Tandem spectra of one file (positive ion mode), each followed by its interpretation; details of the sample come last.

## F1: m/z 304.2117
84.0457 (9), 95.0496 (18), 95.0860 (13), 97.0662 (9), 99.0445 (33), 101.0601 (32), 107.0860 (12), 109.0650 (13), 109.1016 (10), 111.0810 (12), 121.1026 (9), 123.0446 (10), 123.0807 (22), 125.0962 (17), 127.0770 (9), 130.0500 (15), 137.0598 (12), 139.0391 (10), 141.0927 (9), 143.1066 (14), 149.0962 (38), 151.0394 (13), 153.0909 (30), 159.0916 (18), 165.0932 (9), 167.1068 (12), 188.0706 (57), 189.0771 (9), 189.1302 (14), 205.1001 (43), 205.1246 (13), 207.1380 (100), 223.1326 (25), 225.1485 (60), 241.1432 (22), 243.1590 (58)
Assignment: Likely formula C15H26O5 ([M+NH4]+, ion C15H30NO5+). A better scan would help confirm this. Confidence 0.76. tR 2.1 min.
Fragment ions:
- 243.1590 C13H23O4+ (loss of C2H7NO)
- 241.1432 C13H21O4+ (loss of C2H9NO)
- 225.1485 C13H21O3+ (loss of C2H9NO2)
- 223.1326 C13H19O3+ (loss of C2H11NO2)
- 207.1380 C13H19O2+ (loss of C2H11NO3)
- 167.1068 C10H15O2+
- 153.0909 C9H13O2+
- 151.0394 C8H7O3+
- 149.0962 C10H13O+
- 143.1066 C8H15O2+
- 139.0391 C7H7O3+
- 137.0598 C8H9O2+
- 125.0962 C8H13O+
- 123.0807 C8H11O+
- 123.0446 C7H7O2+
- 111.0810 C7H11O+
- 109.1016 C8H13+
- 109.0650 C7H9O+
- 107.0860 C8H11+
- 101.0601 C5H9O2+
- 99.0445 C5H7O2+
- 95.0860 C7H11+
- 95.0496 C6H7O+

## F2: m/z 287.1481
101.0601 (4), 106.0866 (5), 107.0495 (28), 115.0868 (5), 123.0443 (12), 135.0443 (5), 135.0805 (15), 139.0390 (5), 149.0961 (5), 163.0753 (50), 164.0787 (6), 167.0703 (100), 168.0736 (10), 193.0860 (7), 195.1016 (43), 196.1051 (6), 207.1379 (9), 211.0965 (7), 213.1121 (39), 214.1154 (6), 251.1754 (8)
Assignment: Likely formula C14H22O6 ([M+H]+, ion C14H23O6+). Confidence 0.88. tR 2.1 min.
Chance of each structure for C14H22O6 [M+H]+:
- COc1cc(CCCO)cc(OC)c1OC(CO)CO 0.14
- other 0.86
Fragment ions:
- 213.1121 C11H17O4+ (loss of C3H6O2)
- 211.0965 C11H15O4+ (loss of C3H8O2)
- 207.1379 C13H19O2+ (loss of CH4O4)
- 195.1016 C11H15O3+ (loss of C3H8O3)
- 193.0860 C11H13O3+ (loss of C3H10O3)
- 167.0703 C9H11O3+
- 149.0961 C10H13O+
- 139.0390 C7H7O3+
- 135.0805 C9H11O+
- 135.0443 C8H7O2+
- 123.0443 C7H7O2+
- 107.0495 C7H7O+
- 101.0601 C5H9O2+

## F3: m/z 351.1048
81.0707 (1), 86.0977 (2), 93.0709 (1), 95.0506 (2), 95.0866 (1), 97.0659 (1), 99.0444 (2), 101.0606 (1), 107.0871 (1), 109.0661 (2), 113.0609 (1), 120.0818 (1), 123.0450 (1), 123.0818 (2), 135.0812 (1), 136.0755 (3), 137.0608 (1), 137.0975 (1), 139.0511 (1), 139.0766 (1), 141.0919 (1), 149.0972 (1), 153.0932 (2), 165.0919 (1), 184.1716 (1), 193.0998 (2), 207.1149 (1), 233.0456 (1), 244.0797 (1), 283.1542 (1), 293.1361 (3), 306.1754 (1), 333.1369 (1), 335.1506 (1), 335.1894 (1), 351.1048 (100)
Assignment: Low-mass fragments fit 135.0812 C9H11O+, 99.0444 C5H7O2+. tR 2.1 min.

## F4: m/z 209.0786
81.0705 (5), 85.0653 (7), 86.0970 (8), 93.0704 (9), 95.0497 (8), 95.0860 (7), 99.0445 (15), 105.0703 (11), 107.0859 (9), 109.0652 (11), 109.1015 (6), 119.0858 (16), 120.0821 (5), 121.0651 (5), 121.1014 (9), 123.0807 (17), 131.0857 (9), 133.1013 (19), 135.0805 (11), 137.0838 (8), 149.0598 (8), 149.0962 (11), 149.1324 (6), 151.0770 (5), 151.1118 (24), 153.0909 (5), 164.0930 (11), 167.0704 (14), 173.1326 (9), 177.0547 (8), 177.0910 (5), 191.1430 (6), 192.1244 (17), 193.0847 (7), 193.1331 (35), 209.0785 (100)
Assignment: Low-mass fragments fit 123.0807 C8H11O+, 109.1015 C8H13+, 109.0652 C7H9O+, 107.0859 C8H11+, 99.0445 C5H7O2+, 95.0860 C7H11+, 95.0497 C6H7O+, 93.0704 C7H9+, 85.0653 C5H9O+, 81.0705 C6H9+. tR 2.1 min.

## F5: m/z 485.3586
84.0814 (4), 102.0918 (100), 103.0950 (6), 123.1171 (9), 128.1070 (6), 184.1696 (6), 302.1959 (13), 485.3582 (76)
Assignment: [M+H]+ of C26H48N2O6, probably CC1(C)CC(OC(=O)CCC(=O)OC2CC(C)(C)N(CCO)C(C)(C)C2)CC(C)(C)N1CCO. Class: Piperidines. Confidence 0.72. tR 2.1 min.
Chance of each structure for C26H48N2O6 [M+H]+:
- CC1(C)CC(OC(=O)CCC(=O)OC2CC(C)(C)N(CCO)C(C)(C)C2)CC(C)(C)N1CCO 0.72
- CCON1C(C)(C)CC(OC(=O)CCC(=O)OC2CC(C)(C)N(OCC)C(C)(C)C2)CC1(C)C 0.04
- other 0.24
Fragment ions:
- 485.3582 C26H49N2O6+ precursor
- 302.1959 C15H28NO5+ from *OC(=O)CCC(=O)OC1CC(C)(C)N(CCO)C(C)(C)C1
- 184.1696 C11H22NO+ from *C1CC(C)(C)N(CCO)C(C)(C)C1
- 128.1070 C7H14NO+
- 123.1171 C9H15+
- 102.0918 C5H12NO+
- 84.0814 C5H10N+ tetrahydropyridinium (piperidine type)

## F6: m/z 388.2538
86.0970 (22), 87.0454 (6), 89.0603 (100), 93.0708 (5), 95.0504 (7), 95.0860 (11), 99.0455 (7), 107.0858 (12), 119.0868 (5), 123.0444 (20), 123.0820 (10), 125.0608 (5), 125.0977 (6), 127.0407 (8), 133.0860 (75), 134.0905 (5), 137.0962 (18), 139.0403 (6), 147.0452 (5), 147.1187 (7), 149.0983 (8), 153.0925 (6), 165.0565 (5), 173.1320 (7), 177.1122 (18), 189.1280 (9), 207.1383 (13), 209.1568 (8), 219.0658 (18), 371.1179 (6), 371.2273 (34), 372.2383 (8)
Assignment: Ion formula probably C16H38NO9+. Confidence 0.75. tR 2.1 min.
Fragment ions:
- 371.2273 C16H35O9+ (loss of NH3)
- 207.1383 C13H19O2+
- 189.1280 C13H17O+
- 177.1122 C8H17O4+
- 173.1320 C13H17+
- 147.0452 C9H7O2+
- 137.0962 C9H13O+
- 133.0860 C6H13O3+
- 125.0608 C7H9O2+
- 123.0444 C7H7O2+
- 107.0858 C8H11+
- 95.0860 C7H11+
- 93.0708 C7H9+
- 89.0603 C4H9O2+

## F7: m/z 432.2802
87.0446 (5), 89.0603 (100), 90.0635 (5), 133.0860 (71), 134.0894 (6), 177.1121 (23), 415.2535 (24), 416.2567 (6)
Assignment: [M+NH4]+ of C18H38O10, probably Nonaethylene glycol, OCCOCCOCCOCCOCCOCCOCCOCCOCCO. Class: Organooxygen compounds. Confidence 0.88. tR 2.2 min.
Chance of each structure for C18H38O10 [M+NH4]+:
- Nonaethylene glycol, OCCOCCOCCOCCOCCOCCOCCOCCOCCO 0.88
- other 0.12
Fragment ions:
- 415.2535 C18H39O10+ (loss of NH3)
- 177.1121 C8H17O4+ from *CCOCCOCCOCCO
- 133.0860 C6H13O3+ from *CCOCCOCCO
- 89.0603 C4H9O2+ from *CCOCCO
- 87.0446 C4H7O2+

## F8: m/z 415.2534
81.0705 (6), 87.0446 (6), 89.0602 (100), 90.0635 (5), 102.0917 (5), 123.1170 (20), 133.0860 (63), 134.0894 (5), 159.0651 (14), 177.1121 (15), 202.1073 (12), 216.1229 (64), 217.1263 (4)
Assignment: [M+H]+ of C18H38O10, probably Nonaethylene glycol, OCCOCCOCCOCCOCCOCCOCCOCCOCCO. Class: Organooxygen compounds. Confidence 0.86. tR 2.2 min.
Chance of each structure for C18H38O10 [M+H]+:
- Nonaethylene glycol, OCCOCCOCCOCCOCCOCCOCCOCCOCCO 0.86
- other 0.14
Fragment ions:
- 177.1121 C8H17O4+ from *CCOCCOCCOCCO
- 159.0651 C7H11O4+
- 133.0860 C6H13O3+ from *CCOCCOCCO
- 123.1170 C9H15+
- 89.0602 C4H9O2+ from *CCOCCO
- 87.0446 C4H7O2+
- 81.0705 C6H9+

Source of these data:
Listed for the study as a whole: Homo sapiens, environmental samples
MS platform: Orbitrap (Q-Exactive)
Preparation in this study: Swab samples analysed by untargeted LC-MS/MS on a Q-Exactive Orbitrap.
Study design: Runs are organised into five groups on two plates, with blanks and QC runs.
Run details: material: swab
